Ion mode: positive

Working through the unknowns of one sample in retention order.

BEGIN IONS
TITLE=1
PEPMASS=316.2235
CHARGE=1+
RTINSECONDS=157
70.0654 3
72.0810 4
84.0809 3
86.0965 100 C5H12N+
87.0999 6
93.0698 3
120.0810 21 C8H10N+
130.0864 4
132.1022 9 C6H14NO2+
135.0556 27 C7H7N2O+
136.0761 6 C8H10NO+
149.0598 3
150.0916 9 C9H12NO+
151.0996 9
157.1337 89 C8H17N2O+
158.1369 8
158.1540 3
168.1021 31 C9H14NO2+
169.1054 3
182.0638 75
183.0674 7
184.0602 3
185.1288 34 C9H17N2O2+
186.1324 4
188.0720 4
205.0975 4
245.1861 5 C12H25N2O3+
283.1316 11
END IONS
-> Tentative composition C15H30N3O4+. This scan alone may not settle the call.

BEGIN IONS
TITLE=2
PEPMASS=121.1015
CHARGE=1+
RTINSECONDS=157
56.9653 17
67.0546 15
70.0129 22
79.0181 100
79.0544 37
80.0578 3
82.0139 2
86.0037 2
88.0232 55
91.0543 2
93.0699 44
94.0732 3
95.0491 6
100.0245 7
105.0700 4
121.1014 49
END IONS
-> The ion is C9H13+. This scan alone may not settle the call. Much of the strong signal is not assigned to this ion.

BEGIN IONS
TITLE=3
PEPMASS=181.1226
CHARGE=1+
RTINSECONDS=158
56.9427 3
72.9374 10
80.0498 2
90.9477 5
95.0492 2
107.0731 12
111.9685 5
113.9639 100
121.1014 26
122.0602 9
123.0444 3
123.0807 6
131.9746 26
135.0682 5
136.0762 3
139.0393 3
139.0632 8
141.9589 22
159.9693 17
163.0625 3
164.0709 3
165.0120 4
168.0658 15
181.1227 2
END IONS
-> Tentative composition C11H17O2+. This scan alone may not settle the call. Much of the strong signal is not assigned to this ion.

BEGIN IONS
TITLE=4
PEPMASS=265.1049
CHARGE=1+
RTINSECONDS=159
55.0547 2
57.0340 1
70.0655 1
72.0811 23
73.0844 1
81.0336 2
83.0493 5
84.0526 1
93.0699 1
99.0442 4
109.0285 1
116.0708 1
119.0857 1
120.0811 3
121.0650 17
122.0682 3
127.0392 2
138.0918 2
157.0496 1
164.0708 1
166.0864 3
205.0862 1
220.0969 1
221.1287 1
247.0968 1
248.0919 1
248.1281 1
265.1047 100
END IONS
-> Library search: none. No formula scored well. By mass alone: 127.0392 C6H7O3+, 121.0650 C8H9O+, 120.0811 C8H10N+, 109.0285 C6H5O2+, 99.0442 C5H7O2+, 83.0493 C5H7O+, 81.0336 C5H5O+, 72.0811 C4H10N+, 55.0547 C4H7+.

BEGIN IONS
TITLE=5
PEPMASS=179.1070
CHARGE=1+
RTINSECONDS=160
80.0497 2
91.0543 18 C7H7+
105.0701 5 C8H9+
111.9686 3
117.0701 5 C9H9+
119.0858 100 C9H11+
120.0892 10
133.1015 28 C10H13+
134.1049 3
137.0965 11 C9H13O+
161.0962 13 C11H13O+
165.0119 15
179.1070 19 precursor
END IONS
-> C11H15O2+; most likely C11H14O2 as [M+H]+. No structure assigned.

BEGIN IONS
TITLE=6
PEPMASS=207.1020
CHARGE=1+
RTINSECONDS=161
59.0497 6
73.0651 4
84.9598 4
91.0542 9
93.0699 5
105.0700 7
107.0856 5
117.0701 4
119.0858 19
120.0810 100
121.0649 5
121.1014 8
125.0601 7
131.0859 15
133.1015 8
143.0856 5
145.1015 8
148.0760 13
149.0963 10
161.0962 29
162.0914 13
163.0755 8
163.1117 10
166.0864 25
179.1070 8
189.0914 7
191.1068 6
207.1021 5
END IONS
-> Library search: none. No formula scored well. Losses from the precursor: CH2O2 to 161.0962. By mass alone: 163.1117 C11H15O+, 149.0963 C10H13O+, 145.1015 C11H13+, 143.0856 C11H11+, 133.1015 C10H13+, 131.0859 C10H11+, 125.0601 C7H9O2+, 121.1014 C9H13+, 121.0649 C8H9O+, 119.0858 C9H11+, 105.0700 C8H9+, 91.0542 C7H7+, 59.0497 C3H7O+.

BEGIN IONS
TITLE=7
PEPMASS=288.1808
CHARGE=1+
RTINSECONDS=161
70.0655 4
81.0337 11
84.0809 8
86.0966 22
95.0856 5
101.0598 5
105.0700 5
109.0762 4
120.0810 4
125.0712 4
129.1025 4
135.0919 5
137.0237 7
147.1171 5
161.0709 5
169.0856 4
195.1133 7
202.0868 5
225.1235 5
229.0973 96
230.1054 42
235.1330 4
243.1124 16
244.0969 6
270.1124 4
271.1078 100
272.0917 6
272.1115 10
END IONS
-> Tentative composition C14H26NO5+. This scan alone may not settle the call. Much of the strong signal is not assigned to this ion.

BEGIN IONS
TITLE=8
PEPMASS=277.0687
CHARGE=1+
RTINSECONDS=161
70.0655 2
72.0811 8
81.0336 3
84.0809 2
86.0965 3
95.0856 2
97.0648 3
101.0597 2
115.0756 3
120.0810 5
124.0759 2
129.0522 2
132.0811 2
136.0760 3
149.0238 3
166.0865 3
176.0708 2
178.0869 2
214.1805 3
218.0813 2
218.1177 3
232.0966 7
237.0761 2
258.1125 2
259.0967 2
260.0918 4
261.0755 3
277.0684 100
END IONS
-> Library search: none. No formula scored well. By mass alone: 124.0759 C7H10NO+, 115.0756 C6H11O2+, 101.0597 C5H9O2+, 97.0648 C6H9O+, 95.0856 C7H11+, 86.0965 C5H12N+, 84.0809 C5H10N+, 81.0336 C5H5O+, 72.0811 C4H10N+, 70.0655 C4H8N+. Possible markers: 86.0965 (leucine or isoleucine immonium), 84.0809 (lysine or pipecolate immonium), 70.0655 (proline immonium).

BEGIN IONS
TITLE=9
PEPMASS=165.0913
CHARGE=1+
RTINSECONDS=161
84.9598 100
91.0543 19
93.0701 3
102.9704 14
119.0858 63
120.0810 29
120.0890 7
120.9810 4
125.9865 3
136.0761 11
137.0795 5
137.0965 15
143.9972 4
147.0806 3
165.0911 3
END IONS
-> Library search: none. No formula scored well. Losses from the precursor: CO to 137.0965, CH2O2 to 119.0858. By mass alone: 137.0965 C9H13O+, 136.0761 C8H10NO+, 120.0810 C8H10N+, 119.0858 C9H11+, 91.0543 C7H7+. Possible markers: 120.0810 (phenylalanine immonium), 91.0543 (benzyl or tropylium).

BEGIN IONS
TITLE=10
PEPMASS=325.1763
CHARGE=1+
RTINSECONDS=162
55.0547 3
83.0857 4
126.0916 7 C7H12NO+
136.0761 11 C8H10NO+
164.0706 100 C9H10NO2+
165.0741 16
182.0816 59 C9H12NO3+
183.0849 10
END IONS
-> C16H25N2O5+; most likely C16H24N2O5 as [M+H]+. No structure assigned. This scan alone may not settle the call.

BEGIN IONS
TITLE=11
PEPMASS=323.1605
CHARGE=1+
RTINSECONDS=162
124.0760 17 C7H10NO+
126.0916 3
136.0761 9 C8H10NO+
164.0706 100 C9H10NO2+
165.0741 8
182.0816 92 C9H12NO3+
183.0849 8
END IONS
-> Tentative composition C16H23N2O5+.

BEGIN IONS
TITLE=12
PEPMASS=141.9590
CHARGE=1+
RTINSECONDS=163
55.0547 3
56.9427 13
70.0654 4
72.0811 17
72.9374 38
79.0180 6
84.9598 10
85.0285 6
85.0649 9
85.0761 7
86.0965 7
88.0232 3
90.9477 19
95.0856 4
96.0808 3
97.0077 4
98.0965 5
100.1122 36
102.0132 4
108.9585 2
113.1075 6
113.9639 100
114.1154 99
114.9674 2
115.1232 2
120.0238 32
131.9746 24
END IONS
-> Reads as inorganic or metal-containing ion.

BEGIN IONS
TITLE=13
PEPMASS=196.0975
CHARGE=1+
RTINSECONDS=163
55.0183 2
81.0700 2
89.0598 2
91.0542 2
93.0700 2
95.0856 2
108.0809 70 C7H10N+
109.0843 5
109.1015 2
113.9638 3
119.0858 3
125.9643 2
131.9513 3
133.1014 4
135.1170 3
136.0761 8 C8H10NO+
137.0965 3 C9H13O+
149.9616 4
150.0916 9 C9H12NO+
151.1120 2
153.0550 2
153.1389 3
168.1022 4 C9H14NO2+
172.9781 4
178.0867 3 C10H12NO2+
179.1068 2
180.1022 2
196.0974 100 precursor
END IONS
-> Tentative composition C10H14NO3+.
Candidates for C10H13NO3 [M+H]+, with the chance of each: 3-(5-formyl-2,4-dimethyl-1H-pyrrol-3-yl)propanoic acid, Cc1[nH]c(C=O)c(C)c1CCC(=O)O, p=0.14; something else, p=0.86

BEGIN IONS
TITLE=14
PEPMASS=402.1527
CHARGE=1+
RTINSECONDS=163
70.0654 36 C4H8N+
72.0811 21 C4H10N+
81.0337 13 C5H5O+
84.0446 5 C4H6NO+
84.0809 12 C5H10N+
86.0965 100 C5H12N+
87.0999 7
104.0528 5
110.0716 4
116.0709 15 C5H10NO2+
118.0865 6 C5H12NO2+
120.0810 15 C8H10N+
124.0759 4 C7H10NO+
127.0870 7
129.1025 7
130.0865 4 C6H12NO2+
132.1023 7 C6H14NO2+
137.0601 5 C8H9O2+
142.0502 5 C6H8NO3+
143.0816 4
143.1182 9
159.0921 4
171.1130 6
199.1808 4
217.1186 4
238.0385 5
301.0647 7
402.1526 63 precursor
END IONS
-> Tentative composition C19H25NNaO7+. This ion alone may not settle the call.

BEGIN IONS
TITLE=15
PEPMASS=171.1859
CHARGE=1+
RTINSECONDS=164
55.0548 4 C4H7+
67.0546 3
69.0702 5 C5H9+
72.0447 6
72.0811 15 C4H10N+
83.0856 7 C6H11+
86.0965 14 C5H12N+
88.9528 4
89.0710 9
93.0700 11 C7H9+
100.1122 100 C6H14N+
101.1156 7
107.0857 7
107.9506 3
109.1013 7
111.0806 21
113.1075 25 C6H13N2+
122.0194 5
125.0964 15
128.1439 5 C8H18N+
130.9668 12
141.1392 3
142.1468 82
143.1499 9
148.9772 16
150.0144 9
153.0913 6
171.1857 16 precursor
END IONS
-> C10H23N2+; most likely C10H22N2 as [M+H]+. No structure assigned.
Candidates for C10H22N2 [M+H]+, with the chance of each: N,N,N',N'-tetraethylethene-1,2-diamine, CCN(C=CN(CC)CC)CC, p=0.15; something else, p=0.85

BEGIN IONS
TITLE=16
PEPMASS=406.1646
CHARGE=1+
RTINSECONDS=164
70.0655 10 C4H8N+
81.0337 2
83.0493 2
83.0605 2
84.0445 2
86.0965 13 C5H12N+
116.0708 3
120.0810 11 C8H10N+
132.1022 4 C6H14NO2+
136.0761 2
152.1072 5 C9H14NO+
166.0611 3
166.0863 6
180.1021 3
182.0565 33 C7H8N3O3+
183.0596 3
192.0769 3
194.0927 7 C9H12N3O2+
196.1449 5 C10H18N3O+
197.1287 4
210.0876 100 C9H12N3O3+
211.0911 9
230.1290 3
231.1130 3
237.0760 2
263.1757 4
389.2178 3
406.1641 68 precursor
END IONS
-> Tentative composition C19H25ClN5O3+. This ion alone may not settle the call.

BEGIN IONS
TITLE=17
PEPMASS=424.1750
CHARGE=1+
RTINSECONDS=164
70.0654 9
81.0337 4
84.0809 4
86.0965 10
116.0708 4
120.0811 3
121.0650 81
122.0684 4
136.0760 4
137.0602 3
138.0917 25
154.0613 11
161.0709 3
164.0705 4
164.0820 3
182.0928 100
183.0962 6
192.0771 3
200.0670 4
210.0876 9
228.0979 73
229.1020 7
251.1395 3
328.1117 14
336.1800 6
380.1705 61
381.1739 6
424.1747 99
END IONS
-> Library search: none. No formula scored well. By mass alone: 154.0613 C6H8N3O2+, 138.0917 C8H12NO+, 121.0650 C8H9O+, 86.0965 C5H12N+, 70.0654 C4H8N+.

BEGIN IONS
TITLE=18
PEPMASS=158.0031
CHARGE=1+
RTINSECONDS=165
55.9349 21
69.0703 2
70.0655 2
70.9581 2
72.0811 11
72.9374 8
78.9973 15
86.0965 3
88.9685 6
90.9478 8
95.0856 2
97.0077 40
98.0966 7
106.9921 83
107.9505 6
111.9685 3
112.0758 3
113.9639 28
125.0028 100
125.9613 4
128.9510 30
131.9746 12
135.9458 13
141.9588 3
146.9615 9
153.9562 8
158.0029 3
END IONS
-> Reads as inorganic or metal-containing ion. This scan alone may not settle the call.

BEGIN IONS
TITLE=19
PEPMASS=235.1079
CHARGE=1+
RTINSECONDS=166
69.0338 3
113.0598 51 C6H9O2+
114.0633 2
124.0759 3
147.0919 11 C9H11N2+
161.1075 3
173.0713 3
177.0551 2
179.1068 2
189.1026 12 C11H13N2O+
190.0867 3
191.0819 52 C10H11N2O2+
191.1185 2
192.0851 7
193.1342 2
217.0973 79 C12H13N2O2+
218.1009 9
218.1171 2
235.1078 100 precursor
END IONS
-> Tentatively 4-(2-hydroxyethyl)-6,7-dimethyl-1H-quinoxaline-2,3-dione, Cc1cc2[nH]c(=O)c(=O)n(CCO)c2cc1C (C12H14N2O3, [M+H]+).
Candidates for C12H14N2O3 [M+H]+, with the chance of each: 4-(2-hydroxyethyl)-6,7-dimethyl-1H-quinoxaline-2,3-dione, Cc1cc2[nH]c(=O)c(=O)n(CCO)c2cc1C, p=0.53; something else, p=0.47
